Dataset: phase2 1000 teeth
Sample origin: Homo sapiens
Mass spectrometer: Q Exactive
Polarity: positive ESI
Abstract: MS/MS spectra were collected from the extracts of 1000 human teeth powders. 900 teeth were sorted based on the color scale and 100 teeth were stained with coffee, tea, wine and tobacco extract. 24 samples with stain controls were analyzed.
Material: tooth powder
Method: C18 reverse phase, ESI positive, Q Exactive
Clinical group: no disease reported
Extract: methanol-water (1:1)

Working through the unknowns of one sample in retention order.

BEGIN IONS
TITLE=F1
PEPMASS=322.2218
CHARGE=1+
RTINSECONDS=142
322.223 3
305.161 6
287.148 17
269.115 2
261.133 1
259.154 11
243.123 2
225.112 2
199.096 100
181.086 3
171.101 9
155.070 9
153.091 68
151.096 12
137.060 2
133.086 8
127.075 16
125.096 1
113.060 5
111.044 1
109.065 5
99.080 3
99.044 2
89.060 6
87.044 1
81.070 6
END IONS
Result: Candidate ion formulas, none certain: C15H32NO6+ (score 0.11, explains 64%). Small ions: 151.096 C6H15O4+, 133.086 C6H13O3+, 113.060 C6H9O2+, 109.065 C7H9O+, 89.060 C4H9O2+, 81.070 C6H9+.

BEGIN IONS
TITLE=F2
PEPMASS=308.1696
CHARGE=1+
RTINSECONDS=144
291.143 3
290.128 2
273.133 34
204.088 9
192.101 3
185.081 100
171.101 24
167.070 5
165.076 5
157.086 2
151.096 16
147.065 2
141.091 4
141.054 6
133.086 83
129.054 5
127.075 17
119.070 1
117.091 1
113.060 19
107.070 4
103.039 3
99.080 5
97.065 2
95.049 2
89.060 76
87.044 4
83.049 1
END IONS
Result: Best ion formula, uncertain: C13H26NO7+. This scan alone may not settle the call.
Annotated peaks: 273.133 C13H21O6+ (H2O + NH3 lost); 171.101 C9H15O3+; 167.070 C9H11O3+; 165.076 C6H13O5+; 151.096 C6H15O4+; 141.054 C7H9O3+; 133.086 C6H13O3+; 129.054 C6H9O3+; 127.075 C7H11O2+; 113.060 C6H9O2+; 99.080 C6H11O+; 89.060 C4H9O2+

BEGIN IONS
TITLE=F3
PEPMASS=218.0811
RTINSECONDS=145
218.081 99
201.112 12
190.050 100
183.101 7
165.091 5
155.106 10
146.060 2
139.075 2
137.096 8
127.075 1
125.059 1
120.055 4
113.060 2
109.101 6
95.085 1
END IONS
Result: Best ion formula, uncertain: C12H12NO3+.
Annotated peaks: 218.081 C12H12NO3+ (precursor); 190.050 C10H8NO3+ (C2H4 lost)

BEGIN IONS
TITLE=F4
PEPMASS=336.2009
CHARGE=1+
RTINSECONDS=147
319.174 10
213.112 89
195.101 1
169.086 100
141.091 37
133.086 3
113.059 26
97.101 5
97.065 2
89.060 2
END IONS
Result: Best ion formula, uncertain: C15H30NO7+. This scan alone may not settle the call.
Annotated peaks: 319.174 C15H27O7+ (NH3 lost); 169.086 C9H13O3+; 141.091 C8H13O2+; 113.059 C6H9O2+; 97.101 C7H13+

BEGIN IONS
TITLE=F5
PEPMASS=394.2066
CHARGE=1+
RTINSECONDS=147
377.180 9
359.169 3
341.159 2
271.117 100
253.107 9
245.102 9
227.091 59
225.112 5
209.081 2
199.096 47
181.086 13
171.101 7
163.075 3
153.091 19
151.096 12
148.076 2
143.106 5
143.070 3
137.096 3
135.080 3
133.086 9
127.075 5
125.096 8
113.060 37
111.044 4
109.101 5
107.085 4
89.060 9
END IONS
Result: Small ions: 171.101 C9H15O3+, 151.096 C6H15O4+, 143.106 C8H15O2+, 133.086 C6H13O3+, 127.075 C7H11O2+, 125.096 C8H13O+, 113.060 C6H9O2+, 89.060 C4H9O2+.

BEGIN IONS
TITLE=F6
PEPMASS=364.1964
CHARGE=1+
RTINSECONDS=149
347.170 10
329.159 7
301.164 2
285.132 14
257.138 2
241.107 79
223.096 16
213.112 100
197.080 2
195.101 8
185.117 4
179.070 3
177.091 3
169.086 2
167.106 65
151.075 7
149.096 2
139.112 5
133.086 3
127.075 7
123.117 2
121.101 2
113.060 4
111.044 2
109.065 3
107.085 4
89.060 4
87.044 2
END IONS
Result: Likely formula C16H26O8 ([M+NH4]+, ion C16H30NO8+). This scan alone may not settle the call.
Annotated peaks: 347.170 C16H27O8+ (NH3 lost); 329.159 C16H25O7+ (H2O + NH3 lost); 285.132 C14H21O6+ (C2H9NO2 lost); 213.112 C11H17O4+; 195.101 C11H15O3+; 185.117 C10H17O3+; 167.106 C10H15O2+; 151.075 C9H11O2+; 139.112 C9H15O+; 127.075 C7H11O2+; 89.060 C4H9O2+

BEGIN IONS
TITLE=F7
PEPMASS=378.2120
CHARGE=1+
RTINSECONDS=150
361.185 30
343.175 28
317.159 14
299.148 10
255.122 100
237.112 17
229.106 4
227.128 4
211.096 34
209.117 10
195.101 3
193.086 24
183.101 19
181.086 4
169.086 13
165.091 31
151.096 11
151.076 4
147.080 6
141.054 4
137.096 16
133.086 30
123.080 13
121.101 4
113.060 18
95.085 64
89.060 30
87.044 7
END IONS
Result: Best ion formula, uncertain: C17H32NO8+. This spectrum alone may not be enough to confirm it.
Annotated peaks: 361.185 C17H29O8+ (NH3 lost); 343.175 C17H27O7+ (H2O + NH3 lost); 317.159 C15H25O7+ (C2H7NO lost); 299.148 C15H23O6+ (C2H9NO2 lost); 193.086 C11H13O3+; 183.101 C10H15O3+; 181.086 C10H13O3+; 169.086 C9H13O3+; 165.091 C10H13O2+; 151.096 C6H15O4+; 147.080 C10H11O+; 137.096 C9H13O+; 133.086 C6H13O3+; 123.080 C8H11O+; 113.060 C6H9O2+; 95.085 C7H11+; 89.060 C4H9O2+; 87.044 C4H7O2+

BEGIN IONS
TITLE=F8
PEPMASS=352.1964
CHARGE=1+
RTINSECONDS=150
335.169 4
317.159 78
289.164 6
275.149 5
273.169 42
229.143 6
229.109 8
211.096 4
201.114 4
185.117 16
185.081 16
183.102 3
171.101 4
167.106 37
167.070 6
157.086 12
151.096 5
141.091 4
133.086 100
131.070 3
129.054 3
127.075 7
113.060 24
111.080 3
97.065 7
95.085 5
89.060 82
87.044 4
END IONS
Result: Best ion formula, uncertain: C15H30NO8+.
Annotated peaks: 317.159 C15H25O7+ (H2O + NH3 lost); 289.164 C14H25O6+ (CH5NO2 lost); 275.149 C13H23O6+ (C2H7NO2 lost); 273.169 C14H25O5+ (CH5NO3 lost); 229.143 C12H21O4+; 185.117 C10H17O3+; 185.081 C9H13O4+; 167.106 C10H15O2+; 167.070 C9H11O3+; 157.086 C8H13O3+; 151.096 C6H15O4+; 133.086 C6H13O3+; 127.075 C7H11O2+; 113.060 C6H9O2+; 97.065 C6H9O+; 95.085 C7H11+; 89.060 C4H9O2+

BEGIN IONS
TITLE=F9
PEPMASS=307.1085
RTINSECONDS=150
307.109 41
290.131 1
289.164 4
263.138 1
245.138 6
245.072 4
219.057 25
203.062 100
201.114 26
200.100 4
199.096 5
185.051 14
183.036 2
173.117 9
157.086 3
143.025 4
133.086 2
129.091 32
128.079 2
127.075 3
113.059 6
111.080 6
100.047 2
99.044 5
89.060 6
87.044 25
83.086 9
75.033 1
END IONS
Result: Small ions: 129.091 C7H13O2+, 113.059 C6H9O2+, 111.080 C7H11O+, 89.060 C4H9O2+, 87.044 C4H7O2+, 83.086 C6H11+.

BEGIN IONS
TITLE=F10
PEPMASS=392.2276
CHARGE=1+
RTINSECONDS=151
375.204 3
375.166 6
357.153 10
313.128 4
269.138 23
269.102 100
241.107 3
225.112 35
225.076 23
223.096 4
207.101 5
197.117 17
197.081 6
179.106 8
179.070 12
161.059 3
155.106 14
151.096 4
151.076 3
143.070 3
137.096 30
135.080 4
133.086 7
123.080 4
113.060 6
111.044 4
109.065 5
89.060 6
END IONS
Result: Small ions: 155.106 C9H15O2+, 137.096 C9H13O+, 133.086 C6H13O3+, 113.060 C6H9O2+, 89.060 C4H9O2+.

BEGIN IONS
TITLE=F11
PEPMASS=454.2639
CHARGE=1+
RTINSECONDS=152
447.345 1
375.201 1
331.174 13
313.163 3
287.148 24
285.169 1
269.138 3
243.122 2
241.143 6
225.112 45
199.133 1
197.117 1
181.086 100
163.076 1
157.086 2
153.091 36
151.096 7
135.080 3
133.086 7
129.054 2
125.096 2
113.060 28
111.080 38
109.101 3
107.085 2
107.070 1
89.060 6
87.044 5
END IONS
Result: Small ions: 151.096 C6H15O4+, 133.086 C6H13O3+, 113.060 C6H9O2+, 111.080 C7H11O+, 89.060 C4H9O2+.

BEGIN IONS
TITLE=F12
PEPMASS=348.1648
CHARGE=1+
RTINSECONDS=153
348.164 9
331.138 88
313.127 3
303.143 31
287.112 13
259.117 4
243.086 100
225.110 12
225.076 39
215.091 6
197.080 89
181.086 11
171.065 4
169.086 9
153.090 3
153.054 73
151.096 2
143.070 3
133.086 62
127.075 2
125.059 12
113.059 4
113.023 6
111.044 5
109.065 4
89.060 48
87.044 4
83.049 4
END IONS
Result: Likely formula C15H22O8 ([M+NH4]+, ion C15H26NO8+).
Annotated peaks: 348.164 C15H26NO8+ (precursor); 331.138 C15H23O8+ (NH3 lost); 303.143 C14H23O7+ (CH3NO lost); 287.112 C13H19O7+ (C2H7NO lost); 243.086 C11H15O6+; 215.091 C10H15O5+; 197.080 C10H13O4+; 181.086 C10H13O3+; 171.065 C8H11O4+; 169.086 C9H13O3+; 153.054 C8H9O3+; 133.086 C6H13O3+; 125.059 C7H9O2+; 113.023 C5H5O3+; 111.044 C6H7O2+; 89.060 C4H9O2+; 87.044 C4H7O2+

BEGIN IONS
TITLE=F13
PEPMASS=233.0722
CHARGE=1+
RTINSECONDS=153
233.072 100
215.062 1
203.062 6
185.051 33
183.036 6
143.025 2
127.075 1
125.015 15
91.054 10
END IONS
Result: Likely formula C13H13O2P ([M+H]+, ion C13H14O2P+). Likely class: Benzene and substituted derivatives.
Chance of each structure for C13H13O2P [M+H]+: 46% (Diphenylphosphoryl)methanol, O=P(CO)(c1ccccc1)c1ccccc1; 54% other
Annotated peaks: 233.072 C13H14O2P+ (precursor); 143.025 C6H8O2P+ (C7H6 lost)

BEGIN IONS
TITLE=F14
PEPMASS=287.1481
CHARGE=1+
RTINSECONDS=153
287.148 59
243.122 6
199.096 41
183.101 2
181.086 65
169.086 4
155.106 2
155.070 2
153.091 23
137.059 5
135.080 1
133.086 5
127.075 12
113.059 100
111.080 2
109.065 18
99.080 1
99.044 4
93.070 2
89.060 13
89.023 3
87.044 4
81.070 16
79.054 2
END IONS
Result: Best ion formula, uncertain: C14H23O6+. This scan alone may not settle the call.
Annotated peaks: 287.148 C14H23O6+ (precursor); 243.122 C12H19O5+ (C2H4O lost); 199.096 C10H15O4+ (C4H8O2 lost); 181.086 C10H13O3+; 169.086 C9H13O3+; 153.091 C9H13O2+; 137.059 C8H9O2+; 133.086 C6H13O3+; 127.075 C7H11O2+; 113.059 C6H9O2+; 109.065 C7H9O+; 89.060 C4H9O2+; 87.044 C4H7O2+; 81.070 C6H9+

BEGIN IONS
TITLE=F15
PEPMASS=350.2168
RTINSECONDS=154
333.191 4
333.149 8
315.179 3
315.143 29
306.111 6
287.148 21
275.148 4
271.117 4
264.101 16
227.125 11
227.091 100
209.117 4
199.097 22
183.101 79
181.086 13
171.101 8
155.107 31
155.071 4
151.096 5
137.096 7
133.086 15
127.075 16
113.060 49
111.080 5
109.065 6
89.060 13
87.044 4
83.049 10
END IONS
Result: Likely formula C16H28O7 ([M+NH4]+, ion C16H32NO7+). This scan alone may not settle the call.
Annotated peaks: 333.191 C16H29O7+ (NH3 lost); 287.148 C14H23O6+ (C2H9NO lost); 183.101 C10H15O3+; 181.086 C10H13O3+; 171.101 C9H15O3+; 155.107 C9H15O2+; 151.096 C6H15O4+; 137.096 C9H13O+; 133.086 C6H13O3+; 127.075 C7H11O2+; 113.060 C6H9O2+; 111.080 C7H11O+; 109.065 C7H9O+; 89.060 C4H9O2+; 83.049 C5H7O+

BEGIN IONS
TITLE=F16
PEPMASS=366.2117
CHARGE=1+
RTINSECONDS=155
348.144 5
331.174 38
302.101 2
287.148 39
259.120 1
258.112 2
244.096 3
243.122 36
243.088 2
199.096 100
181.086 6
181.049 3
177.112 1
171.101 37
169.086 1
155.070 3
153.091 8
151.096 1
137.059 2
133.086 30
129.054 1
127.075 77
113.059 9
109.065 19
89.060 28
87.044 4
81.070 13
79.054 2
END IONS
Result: Likely formula C16H28O8 ([M+NH4]+, ion C16H32NO8+).
Annotated peaks: 331.174 C16H27O7+ (H2O + NH3 lost); 287.148 C14H23O6+ (C2H9NO2 lost); 199.096 C10H15O4+; 181.086 C10H13O3+; 171.101 C9H15O3+; 153.091 C9H13O2+; 133.086 C6H13O3+; 127.075 C7H11O2+; 113.059 C6H9O2+; 109.065 C7H9O+; 89.060 C4H9O2+; 87.044 C4H7O2+; 81.070 C6H9+

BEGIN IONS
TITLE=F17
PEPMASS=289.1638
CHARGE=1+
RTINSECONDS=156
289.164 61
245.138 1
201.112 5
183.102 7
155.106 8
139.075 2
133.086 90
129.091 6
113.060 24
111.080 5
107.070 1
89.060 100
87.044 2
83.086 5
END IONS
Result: Best ion formula, uncertain: C14H25O6+. This scan alone may not settle the call.
Annotated peaks: 289.164 C14H25O6+ (precursor); 201.112 C10H17O4+ (C4H8O2 lost); 183.102 C10H15O3+; 155.106 C9H15O2+; 133.086 C6H13O3+; 129.091 C7H13O2+; 113.060 C6H9O2+; 111.080 C7H11O+; 89.060 C4H9O2+; 83.086 C6H11+

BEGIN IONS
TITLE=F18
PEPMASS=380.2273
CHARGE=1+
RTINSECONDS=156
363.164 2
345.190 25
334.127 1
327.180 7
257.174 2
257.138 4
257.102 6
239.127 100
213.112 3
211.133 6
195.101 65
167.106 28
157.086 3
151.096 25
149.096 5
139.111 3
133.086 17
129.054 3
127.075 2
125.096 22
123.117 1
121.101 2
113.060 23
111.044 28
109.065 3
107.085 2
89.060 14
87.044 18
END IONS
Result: Likely formula C17H30O8 ([M+NH4]+, ion C17H34NO8+). Likely class: Fatty Acyls. This scan alone may not settle the call.
Chance of each structure for C17H30O8 [M+NH4]+: 5% CC(CCCCCC1CCC(=O)O1)OC1OC(CO)C(O)C(O)C1O (in silico); 4% CCC(CCCC1CC1CC(=O)O)OC1OC(CO)C(O)C(O)C1O; 91% other
Annotated peaks: 345.190 C17H29O7+ (H2O + NH3 lost); 327.180 C17H27O6+ (2 H2O + NH3 lost); 195.101 C11H15O3+; 167.106 C10H15O2+; 151.096 C6H15O4+; 149.096 C10H13O+; 133.086 C6H13O3+; 125.096 C8H13O+; 113.060 C6H9O2+; 111.044 C6H7O2+; 89.060 C4H9O2+; 87.044 C4H7O2+

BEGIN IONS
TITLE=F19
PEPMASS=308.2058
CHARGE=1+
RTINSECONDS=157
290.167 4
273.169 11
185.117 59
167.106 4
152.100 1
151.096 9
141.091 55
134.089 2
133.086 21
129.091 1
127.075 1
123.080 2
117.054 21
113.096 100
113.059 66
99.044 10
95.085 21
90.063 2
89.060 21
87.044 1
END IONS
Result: Best ion formula, uncertain: C14H30NO6+.
Annotated peaks: 273.169 C14H25O5+ (H2O + NH3 lost); 151.096 C6H15O4+; 141.091 C8H13O2+; 133.086 C6H13O3+; 117.054 C5H9O3+; 113.096 C7H13O+; 113.059 C6H9O2+; 99.044 C5H7O2+; 95.085 C7H11+; 89.060 C4H9O2+
